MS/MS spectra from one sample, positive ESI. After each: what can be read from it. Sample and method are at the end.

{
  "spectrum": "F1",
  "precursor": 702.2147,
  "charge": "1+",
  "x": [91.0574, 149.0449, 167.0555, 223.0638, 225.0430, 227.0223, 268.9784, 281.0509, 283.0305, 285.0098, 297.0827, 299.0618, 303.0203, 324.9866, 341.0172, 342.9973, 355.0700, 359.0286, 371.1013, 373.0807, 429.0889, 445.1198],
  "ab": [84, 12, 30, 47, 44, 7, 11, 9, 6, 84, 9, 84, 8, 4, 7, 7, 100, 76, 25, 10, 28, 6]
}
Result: Likely siloxane background ion. Confidence 0.95. Retention 718 s.

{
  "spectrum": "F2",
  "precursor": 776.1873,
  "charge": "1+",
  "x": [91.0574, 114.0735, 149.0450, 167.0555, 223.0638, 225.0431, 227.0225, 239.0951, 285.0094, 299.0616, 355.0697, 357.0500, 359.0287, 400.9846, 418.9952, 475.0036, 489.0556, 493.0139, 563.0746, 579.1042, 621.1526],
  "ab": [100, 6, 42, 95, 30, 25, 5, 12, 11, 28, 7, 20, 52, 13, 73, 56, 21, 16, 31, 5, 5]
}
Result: Likely siloxane background ion. Confidence 0.95. Retention 719 s.

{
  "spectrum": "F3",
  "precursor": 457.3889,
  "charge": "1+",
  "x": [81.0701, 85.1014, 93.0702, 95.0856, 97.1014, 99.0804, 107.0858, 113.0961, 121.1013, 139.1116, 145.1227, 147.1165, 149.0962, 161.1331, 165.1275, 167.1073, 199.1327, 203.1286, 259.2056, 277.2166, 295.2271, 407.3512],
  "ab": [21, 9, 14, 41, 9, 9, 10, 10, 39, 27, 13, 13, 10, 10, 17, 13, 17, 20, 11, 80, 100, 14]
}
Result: Low-mass fragments fit 165.1275 C11H17O+, 147.1165 C11H15+, 145.1227 C8H17O2+, 139.1116 C9H15O+, 107.0858 C8H11+, 95.0856 C7H11+, 93.0702 C7H9+, 81.0701 C6H9+. Ranked ion formulas (unconfirmed): C27H53O5+ (63% of fragment height). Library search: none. Retention 721 s.

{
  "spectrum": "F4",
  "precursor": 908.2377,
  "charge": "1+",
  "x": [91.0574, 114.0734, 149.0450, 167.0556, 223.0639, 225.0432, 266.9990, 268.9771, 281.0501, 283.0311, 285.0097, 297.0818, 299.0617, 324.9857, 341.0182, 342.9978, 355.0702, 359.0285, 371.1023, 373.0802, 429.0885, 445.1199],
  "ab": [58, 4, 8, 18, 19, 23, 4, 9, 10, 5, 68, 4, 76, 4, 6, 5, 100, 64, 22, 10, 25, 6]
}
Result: Likely siloxane background ion. Confidence 0.95. Retention 721 s.

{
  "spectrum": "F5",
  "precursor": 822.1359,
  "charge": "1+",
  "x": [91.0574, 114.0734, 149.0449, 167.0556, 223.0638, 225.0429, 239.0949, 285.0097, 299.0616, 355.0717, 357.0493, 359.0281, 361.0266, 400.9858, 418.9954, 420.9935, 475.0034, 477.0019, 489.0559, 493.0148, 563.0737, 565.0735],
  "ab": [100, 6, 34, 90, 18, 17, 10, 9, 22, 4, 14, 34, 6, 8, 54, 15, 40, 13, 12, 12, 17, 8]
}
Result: Likely siloxane background ion. Confidence 0.95. Retention 724 s.

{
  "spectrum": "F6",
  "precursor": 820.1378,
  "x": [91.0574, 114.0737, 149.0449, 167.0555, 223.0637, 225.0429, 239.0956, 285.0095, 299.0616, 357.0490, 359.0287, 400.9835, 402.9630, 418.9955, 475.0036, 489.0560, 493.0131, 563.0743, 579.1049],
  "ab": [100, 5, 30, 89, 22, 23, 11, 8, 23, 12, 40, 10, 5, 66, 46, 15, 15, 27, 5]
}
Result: Likely siloxane background ion. Confidence 0.95. Retention 724 s.

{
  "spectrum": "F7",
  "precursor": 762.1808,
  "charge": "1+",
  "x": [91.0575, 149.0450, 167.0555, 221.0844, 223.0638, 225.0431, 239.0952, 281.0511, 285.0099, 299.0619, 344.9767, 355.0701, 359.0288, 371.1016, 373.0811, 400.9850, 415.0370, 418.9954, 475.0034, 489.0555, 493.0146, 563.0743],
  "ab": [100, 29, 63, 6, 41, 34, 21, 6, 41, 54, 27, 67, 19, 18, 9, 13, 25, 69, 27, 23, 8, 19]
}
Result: Likely siloxane background ion. Confidence 0.95. Retention 725 s.

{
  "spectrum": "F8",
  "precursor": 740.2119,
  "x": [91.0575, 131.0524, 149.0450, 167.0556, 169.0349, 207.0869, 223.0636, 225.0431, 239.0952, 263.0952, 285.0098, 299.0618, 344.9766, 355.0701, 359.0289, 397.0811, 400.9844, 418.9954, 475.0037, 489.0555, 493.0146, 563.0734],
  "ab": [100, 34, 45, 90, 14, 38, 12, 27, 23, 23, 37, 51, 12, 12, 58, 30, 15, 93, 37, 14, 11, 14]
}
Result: Likely siloxane background ion. Confidence 0.95. Retention 725 s.

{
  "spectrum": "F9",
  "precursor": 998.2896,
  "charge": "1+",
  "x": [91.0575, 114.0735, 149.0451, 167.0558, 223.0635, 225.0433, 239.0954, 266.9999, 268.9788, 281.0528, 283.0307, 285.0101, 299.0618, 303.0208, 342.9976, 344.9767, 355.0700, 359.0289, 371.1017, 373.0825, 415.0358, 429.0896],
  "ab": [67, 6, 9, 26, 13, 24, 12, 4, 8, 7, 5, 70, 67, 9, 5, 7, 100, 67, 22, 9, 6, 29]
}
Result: Likely siloxane background ion. Confidence 0.95. Retention 727 s.

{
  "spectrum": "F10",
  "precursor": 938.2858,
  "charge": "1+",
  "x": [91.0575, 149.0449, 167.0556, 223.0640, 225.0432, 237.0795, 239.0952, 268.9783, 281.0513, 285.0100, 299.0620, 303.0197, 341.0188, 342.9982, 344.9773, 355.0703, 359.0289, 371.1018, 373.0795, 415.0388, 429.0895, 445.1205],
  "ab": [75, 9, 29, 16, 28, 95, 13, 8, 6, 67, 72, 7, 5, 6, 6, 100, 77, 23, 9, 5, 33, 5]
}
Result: Likely siloxane background ion. Confidence 0.95. Retention 729 s.

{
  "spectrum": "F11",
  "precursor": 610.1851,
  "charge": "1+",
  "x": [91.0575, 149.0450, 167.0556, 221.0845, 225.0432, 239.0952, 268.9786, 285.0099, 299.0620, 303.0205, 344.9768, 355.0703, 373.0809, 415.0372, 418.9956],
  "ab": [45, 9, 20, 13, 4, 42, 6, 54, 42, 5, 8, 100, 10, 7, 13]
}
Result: Likely siloxane background ion. Confidence 0.95. Retention 730 s.

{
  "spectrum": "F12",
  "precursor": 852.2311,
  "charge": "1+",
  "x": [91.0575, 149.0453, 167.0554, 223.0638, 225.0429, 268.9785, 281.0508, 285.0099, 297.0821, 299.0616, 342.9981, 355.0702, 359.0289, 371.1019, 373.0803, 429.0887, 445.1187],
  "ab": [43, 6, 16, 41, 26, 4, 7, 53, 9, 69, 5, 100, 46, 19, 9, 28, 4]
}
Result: Likely siloxane background ion. Confidence 0.95. Retention 730 s.

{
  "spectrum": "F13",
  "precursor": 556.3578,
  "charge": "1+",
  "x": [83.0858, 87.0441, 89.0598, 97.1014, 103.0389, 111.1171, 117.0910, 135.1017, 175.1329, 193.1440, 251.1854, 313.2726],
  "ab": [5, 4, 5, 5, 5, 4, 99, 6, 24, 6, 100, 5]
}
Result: Low-mass fragments fit 135.1017 C6H15O3+, 117.0910 C6H13O2+, 89.0598 C4H9O2+, 83.0858 C6H11+. Formula: undetermined. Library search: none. Retention 732 s.

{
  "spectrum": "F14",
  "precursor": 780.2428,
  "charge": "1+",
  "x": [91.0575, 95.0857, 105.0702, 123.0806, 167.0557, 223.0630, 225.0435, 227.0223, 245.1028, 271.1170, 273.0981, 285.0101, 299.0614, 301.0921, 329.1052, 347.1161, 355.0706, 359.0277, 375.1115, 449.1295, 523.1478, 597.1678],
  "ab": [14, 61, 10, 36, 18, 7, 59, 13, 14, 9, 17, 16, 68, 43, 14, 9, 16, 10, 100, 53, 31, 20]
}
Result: Low-mass fragments fit 105.0702 C8H9+, 95.0857 C7H11+. Formula: undetermined. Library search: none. Retention 734 s.

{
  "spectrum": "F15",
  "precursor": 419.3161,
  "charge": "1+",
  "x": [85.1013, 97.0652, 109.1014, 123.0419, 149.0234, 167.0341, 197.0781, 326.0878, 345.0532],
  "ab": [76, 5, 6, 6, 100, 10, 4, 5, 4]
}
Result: Tentatively Diisononyl phthalate, CC(C)CCCCCCOC(=O)c1ccccc1C(=O)OCCCCCCC(C)C or a related isomer (C26H42O4, [M+H]+). Class: Benzene and substituted derivatives. Confidence 0.52. Retention 734 s.
Chance of each structure for C26H42O4 [M+H]+: Diisononyl phthalate, CC(C)CCCCCCOC(=O)c1ccccc1C(=O)OCCCCCCC(C)C 0.52; Bis(3,5,5-trimethylhexyl) phthalate, CC(CCOC(=O)c1ccccc1C(=O)OCCC(C)CC(C)(C)C)CC(C)(C)C 0.06; Dinonyl phthalate, CCCCCCCCCOC(=O)c1ccccc1C(=O)OCCCCCCCCC 0.05; not listed 0.37

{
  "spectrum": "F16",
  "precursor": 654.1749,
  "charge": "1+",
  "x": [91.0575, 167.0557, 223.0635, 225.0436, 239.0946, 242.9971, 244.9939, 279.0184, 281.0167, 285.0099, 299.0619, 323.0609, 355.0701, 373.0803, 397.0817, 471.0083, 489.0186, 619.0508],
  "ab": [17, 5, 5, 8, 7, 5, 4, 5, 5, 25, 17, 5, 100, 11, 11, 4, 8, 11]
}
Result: Likely siloxane background ion. Confidence 0.95. Retention 735 s.

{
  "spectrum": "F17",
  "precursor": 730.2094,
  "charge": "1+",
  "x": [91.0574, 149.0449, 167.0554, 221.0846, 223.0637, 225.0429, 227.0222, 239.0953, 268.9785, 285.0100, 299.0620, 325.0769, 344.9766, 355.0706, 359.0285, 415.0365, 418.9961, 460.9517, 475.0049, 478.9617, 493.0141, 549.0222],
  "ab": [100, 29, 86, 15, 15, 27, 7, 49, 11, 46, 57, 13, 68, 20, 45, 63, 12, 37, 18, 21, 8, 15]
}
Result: Likely siloxane background ion. Confidence 0.95. Retention 738 s.

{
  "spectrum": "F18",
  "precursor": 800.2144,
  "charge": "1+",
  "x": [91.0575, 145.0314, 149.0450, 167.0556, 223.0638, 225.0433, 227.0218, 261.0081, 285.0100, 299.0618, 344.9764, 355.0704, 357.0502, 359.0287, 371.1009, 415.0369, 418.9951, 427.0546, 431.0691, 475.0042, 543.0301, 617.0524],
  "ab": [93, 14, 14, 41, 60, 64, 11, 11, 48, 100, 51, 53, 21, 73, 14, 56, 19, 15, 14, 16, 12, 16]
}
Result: Likely siloxane background ion. Confidence 0.95. Retention 743 s.

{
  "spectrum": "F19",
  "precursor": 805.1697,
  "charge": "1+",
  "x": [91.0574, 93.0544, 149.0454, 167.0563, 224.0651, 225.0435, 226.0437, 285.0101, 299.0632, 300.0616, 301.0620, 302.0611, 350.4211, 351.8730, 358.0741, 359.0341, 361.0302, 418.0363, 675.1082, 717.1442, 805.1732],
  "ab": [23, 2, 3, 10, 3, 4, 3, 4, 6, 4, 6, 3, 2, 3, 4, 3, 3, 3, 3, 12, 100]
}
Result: Low-mass fragments fit 167.0563 C6H7N4O2+, 149.0454 C6H5N4O+, 93.0544 C3H9O3+. Formula: undetermined. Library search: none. Retention 744 s.

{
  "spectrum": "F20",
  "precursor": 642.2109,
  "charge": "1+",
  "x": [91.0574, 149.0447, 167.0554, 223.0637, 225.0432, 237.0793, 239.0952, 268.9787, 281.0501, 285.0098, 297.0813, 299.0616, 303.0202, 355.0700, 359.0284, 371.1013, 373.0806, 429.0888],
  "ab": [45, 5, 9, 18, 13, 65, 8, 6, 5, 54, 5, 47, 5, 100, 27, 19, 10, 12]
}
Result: Likely siloxane background ion. Confidence 0.95. Retention 744 s.

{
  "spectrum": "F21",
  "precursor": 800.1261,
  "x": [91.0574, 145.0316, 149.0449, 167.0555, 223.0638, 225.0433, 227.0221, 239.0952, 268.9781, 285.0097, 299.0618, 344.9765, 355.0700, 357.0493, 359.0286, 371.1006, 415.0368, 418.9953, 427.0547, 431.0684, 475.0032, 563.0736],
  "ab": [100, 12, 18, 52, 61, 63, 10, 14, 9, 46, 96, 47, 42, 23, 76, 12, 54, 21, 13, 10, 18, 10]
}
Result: Likely siloxane background ion. Confidence 0.95. Retention 744 s.

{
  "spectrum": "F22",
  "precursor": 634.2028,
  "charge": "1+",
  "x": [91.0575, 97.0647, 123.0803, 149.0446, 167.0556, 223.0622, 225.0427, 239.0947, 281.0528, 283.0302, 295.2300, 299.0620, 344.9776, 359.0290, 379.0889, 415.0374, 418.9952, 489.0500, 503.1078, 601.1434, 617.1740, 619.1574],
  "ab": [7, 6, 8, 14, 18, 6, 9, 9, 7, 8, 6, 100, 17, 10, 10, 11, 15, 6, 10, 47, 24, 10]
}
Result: Likely siloxane background ion. Confidence 0.95. Retention 744 s.

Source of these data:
Source given for the study: environmental samples
MS platform: Q Exactive
Preparation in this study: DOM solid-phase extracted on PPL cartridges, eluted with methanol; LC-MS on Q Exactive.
Sample: extract: PPL solid-phase extraction, methanol; material: seawater dissolved organic matter (PPL extract); setting: water depth 2 m
Dataset: DOM - Patagonia Fjord
